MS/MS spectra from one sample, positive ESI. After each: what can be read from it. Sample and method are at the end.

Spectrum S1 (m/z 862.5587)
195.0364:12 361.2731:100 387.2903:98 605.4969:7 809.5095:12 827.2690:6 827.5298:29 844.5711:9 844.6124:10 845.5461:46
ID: C48H81NO10P+; most likely C48H77O10P as [M+NH4]+. No structure assigned. Likely class: Glycerophospholipids. Eluted at 5.0 min.
Assigned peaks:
- m/z 809.5095 C48H74O8P+ loss of 2 H2O + NH3
- m/z 605.4969 C41H65O3+
- m/z 387.2903 C25H39O3+
- m/z 361.2731 C23H37O3+

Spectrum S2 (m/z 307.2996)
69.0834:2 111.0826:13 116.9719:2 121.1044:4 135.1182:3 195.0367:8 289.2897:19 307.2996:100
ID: Ion formula C21H39O+; adduct and structure open. Possibly formed in the source. Eluted at 5.0 min.

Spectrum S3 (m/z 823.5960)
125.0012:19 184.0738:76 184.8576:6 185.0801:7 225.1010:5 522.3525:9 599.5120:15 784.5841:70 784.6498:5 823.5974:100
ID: Tentative composition C46H84N2O8P+. Eluted at 6.4 min.
Assigned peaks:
- m/z 823.5974 C46H84N2O8P+ precursor
- m/z 784.5841 C44H83NO8P+ loss of C2HN
- m/z 225.1010 C7H18N2O4P+
- m/z 184.0738 C5H15NO4P+
- m/z 125.0012 C2H6O4P+

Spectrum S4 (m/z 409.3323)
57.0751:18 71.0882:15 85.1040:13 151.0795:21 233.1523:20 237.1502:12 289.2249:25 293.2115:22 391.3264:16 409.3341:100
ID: Tentative composition C25H45O4+. Eluted at 5.5 min.

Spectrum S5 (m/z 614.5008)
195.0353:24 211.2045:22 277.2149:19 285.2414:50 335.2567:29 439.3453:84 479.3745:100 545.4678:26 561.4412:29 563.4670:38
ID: Ion formula C35H68NO7+; adduct and structure open. Eluted at 5.1 min.

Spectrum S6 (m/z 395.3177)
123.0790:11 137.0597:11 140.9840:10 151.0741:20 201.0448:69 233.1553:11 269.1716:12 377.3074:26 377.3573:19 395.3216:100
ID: Neutral losses: H2O to 377.3074. Eluted at 4.7 min.

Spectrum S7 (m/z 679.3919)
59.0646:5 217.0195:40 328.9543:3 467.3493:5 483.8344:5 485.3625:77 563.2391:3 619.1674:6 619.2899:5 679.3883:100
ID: Formula candidates: C37H61O7P2+, score 0.16. Eluted at 5.0 min.

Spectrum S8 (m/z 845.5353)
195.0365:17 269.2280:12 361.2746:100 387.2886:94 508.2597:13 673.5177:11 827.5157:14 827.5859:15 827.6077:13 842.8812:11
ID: C48H78O10P+; most likely C48H77O10P as [M+H]+. No structure assigned. Likely class: Glycerophospholipids. Eluted at 5.0 min.
Assigned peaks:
- m/z 508.2597 C27H41O7P+•
- m/z 387.2886 C25H39O3+
- m/z 361.2746 C23H37O3+
- m/z 269.2280 C20H29+

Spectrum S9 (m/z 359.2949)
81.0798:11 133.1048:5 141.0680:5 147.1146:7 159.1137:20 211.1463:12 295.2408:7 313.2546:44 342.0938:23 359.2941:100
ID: Probably FA 22:5 ethyl ester, C24H38O2, as [M+H]+. Eluted at 4.9 min.

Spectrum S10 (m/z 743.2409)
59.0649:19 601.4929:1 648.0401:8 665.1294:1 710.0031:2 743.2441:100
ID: Tentative composition C33H43O19+. Eluted at 4.8 min.

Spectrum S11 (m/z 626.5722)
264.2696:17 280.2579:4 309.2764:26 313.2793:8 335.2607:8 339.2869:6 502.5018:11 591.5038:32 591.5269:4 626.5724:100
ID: Tentative composition C38H76NO5+. Eluted at 5.8 min.

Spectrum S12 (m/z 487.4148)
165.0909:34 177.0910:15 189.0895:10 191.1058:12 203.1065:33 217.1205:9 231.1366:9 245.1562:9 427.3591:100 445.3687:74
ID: Tentative composition C32H55O3+. Eluted at 4.8 min.
Assigned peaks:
- m/z 445.3687 C29H49O3+ loss of C3H6
- m/z 427.3591 C29H47O2+ loss of C3H8O
- m/z 203.1065 C13H15O2+
- m/z 177.0910 C11H13O2+
- m/z 165.0909 C10H13O2+
Chance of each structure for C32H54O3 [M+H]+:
- C=CCOCc1c(O)c(C)c(C)c2c1CCC(C)(CCCC(C)CCCC(C)CCCC(C)C)O2: 21%
- Cc1c(C)c2c(c(C)c1OCC1CO1)CCC(C)(CCCC(C)CCCC(C)CCCC(C)C)O2: 19%
- Cc1c(C)c2c(c(C)c1O)CC(CC1CO1)C(C)(CCCC(C)CCCC(C)CCCC(C)C)O2: 8%
- Cc1c(C)c2c(c(C)c1O)CC(OC1CC1)C(C)(CCCC(C)CCCC(C)CCCC(C)C)O2: 6%
- none of these: 46%

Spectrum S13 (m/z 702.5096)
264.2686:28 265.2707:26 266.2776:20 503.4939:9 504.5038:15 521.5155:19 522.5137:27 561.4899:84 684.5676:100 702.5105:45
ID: Ion formula C38H73NO8P+; adduct and structure open. Eluted at 6.1 min.

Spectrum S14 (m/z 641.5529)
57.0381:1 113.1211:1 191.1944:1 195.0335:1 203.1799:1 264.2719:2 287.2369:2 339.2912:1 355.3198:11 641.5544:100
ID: Tentative composition C42H73O4+. Eluted at 6.1 min.
Assigned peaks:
- m/z 641.5544 C42H73O4+ precursor
- m/z 355.3198 C22H43O3+
- m/z 339.2912 C21H39O3+
- m/z 287.2369 C20H31O+
- m/z 203.1799 C15H23+

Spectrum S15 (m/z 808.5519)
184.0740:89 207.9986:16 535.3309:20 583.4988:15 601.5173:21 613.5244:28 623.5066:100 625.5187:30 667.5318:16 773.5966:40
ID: Tentative composition C45H79NO9P+. Likely class: Glycerophospholipids. Eluted at 5.7 min.
Assigned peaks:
- m/z 667.5318 C43H71O5+
- m/z 184.0740 C5H15NO4P+

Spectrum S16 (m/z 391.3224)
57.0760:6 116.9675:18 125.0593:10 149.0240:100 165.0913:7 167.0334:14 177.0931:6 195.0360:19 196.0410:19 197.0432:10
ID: Tentative composition C23H44NaO3+. Another ion of the same compound would help confirm this. Eluted at 5.5 min.

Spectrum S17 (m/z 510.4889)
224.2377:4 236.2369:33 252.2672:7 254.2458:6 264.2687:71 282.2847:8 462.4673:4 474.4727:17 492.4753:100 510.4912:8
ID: Tentative composition C32H64NO3+. Another ion of the same compound would help confirm this. Eluted at 6.2 min.

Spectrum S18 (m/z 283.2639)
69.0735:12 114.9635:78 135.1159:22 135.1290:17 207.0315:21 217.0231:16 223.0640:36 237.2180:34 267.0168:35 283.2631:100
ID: Tentative composition C18H35O2+. This spectrum alone may not be enough to confirm it. Some main peaks are unassigned, so the spectrum may be mixed. Eluted at 4.3 min.

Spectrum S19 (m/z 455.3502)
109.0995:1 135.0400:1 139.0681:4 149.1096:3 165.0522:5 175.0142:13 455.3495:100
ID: Tentative composition C28H48NaO3+. Another ion of the same compound would help confirm this. Eluted at 5.0 min.

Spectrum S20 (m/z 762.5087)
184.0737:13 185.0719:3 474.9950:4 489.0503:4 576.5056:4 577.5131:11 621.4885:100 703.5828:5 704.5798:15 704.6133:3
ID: Ion formula C43H73NO8P+; adduct and structure open. Eluted at 5.7 min.

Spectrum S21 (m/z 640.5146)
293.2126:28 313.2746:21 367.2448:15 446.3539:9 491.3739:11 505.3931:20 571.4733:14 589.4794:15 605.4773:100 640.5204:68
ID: C37H70NO7+; most likely C37H66O7 as [M+NH4]+. No structure assigned. Eluted at 5.1 min.
Assigned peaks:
- m/z 640.5204 C37H70NO7+ precursor
- m/z 605.4773 C37H65O6+ loss of H2O + NH3
- m/z 313.2746 C19H37O3+
- m/z 293.2126 C18H29O3+

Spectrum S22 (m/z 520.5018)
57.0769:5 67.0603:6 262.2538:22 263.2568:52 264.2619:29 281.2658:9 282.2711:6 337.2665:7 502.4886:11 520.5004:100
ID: Ion formula C34H64NO2+; adduct and structure open. The selected precursor is its M+2 isotope peak. Eluted at 6.3 min.

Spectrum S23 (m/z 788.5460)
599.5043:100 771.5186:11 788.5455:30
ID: Tentative composition C42H79NO10P+. Eluted at 5.1 min.
Assigned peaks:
- m/z 788.5455 C42H79NO10P+ precursor
- m/z 771.5186 C42H76O10P+ loss of NH3
- m/z 599.5043 C39H67O4+

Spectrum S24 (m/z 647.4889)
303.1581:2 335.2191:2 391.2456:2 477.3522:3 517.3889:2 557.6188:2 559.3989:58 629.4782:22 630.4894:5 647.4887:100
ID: C37H68NaO7+; most likely C37H68O7 as [M+Na]+. No structure assigned. This scan alone may not settle the call. Eluted at 5.7 min.
Assigned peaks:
- m/z 647.4887 C37H68NaO7+ precursor
- m/z 629.4782 C37H66NaO6+ loss of H2O
- m/z 559.3989 C32H56NaO6+ loss of C5H12O
- m/z 335.2191 C18H32NaO4+

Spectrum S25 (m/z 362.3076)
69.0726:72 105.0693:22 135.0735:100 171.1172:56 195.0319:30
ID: Fragments with one fitting formula: 105.0693 C8H9+. Eluted at 4.4 min.

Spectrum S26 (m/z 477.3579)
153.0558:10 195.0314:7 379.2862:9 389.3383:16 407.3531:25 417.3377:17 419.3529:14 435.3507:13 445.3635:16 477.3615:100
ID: Tentative composition C29H49O5+. This scan alone may not settle the call. Eluted at 5.2 min.

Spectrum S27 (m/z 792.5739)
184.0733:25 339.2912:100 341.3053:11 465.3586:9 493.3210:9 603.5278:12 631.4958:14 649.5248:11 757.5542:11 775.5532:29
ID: Tentative composition C42H83NO10P+. Eluted at 5.7 min.
Assigned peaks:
- m/z 775.5532 C42H80O10P+ loss of NH3
- m/z 631.4958 C39H67O6+
- m/z 465.3586 C28H49O5+
- m/z 341.3053 C21H41O3+
- m/z 339.2912 C21H39O3+
- m/z 184.0733 C5H15NO4P+

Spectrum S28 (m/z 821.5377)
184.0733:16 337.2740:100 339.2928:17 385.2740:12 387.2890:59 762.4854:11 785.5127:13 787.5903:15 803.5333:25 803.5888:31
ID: C46H78O10P+; most likely C46H77O10P as [M+H]+. No structure assigned. Likely class: Glycerophospholipids. Eluted at 5.1 min.
Assigned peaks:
- m/z 785.5127 C46H74O8P+ loss of 2 H2O
- m/z 762.4854 C43H71O9P+•
- m/z 387.2890 C25H39O3+
- m/z 337.2740 C21H37O3+
- m/z 184.0733 C9H12O4+•

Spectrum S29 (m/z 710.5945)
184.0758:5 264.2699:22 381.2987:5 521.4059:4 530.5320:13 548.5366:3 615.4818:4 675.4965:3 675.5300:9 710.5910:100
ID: C42H80NO7+; most likely C42H81NO8 as [M+H-H2O]+. No structure assigned. Eluted at 5.6 min.
Assigned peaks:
- m/z 710.5910 C42H80NO7+ precursor
- m/z 530.5320 C36H68NO+
- m/z 264.2699 C18H34N+
- m/z 184.0758 C12H10NO+

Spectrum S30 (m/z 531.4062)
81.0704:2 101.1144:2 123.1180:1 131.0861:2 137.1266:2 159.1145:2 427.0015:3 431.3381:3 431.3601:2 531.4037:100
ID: Tentative composition C33H55O5+. Eluted at 5.4 min.

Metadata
Sample origin: Rattus norvegicus
This injection: material: mammary gland fat pad; method: QTOF positive mode
Dataset: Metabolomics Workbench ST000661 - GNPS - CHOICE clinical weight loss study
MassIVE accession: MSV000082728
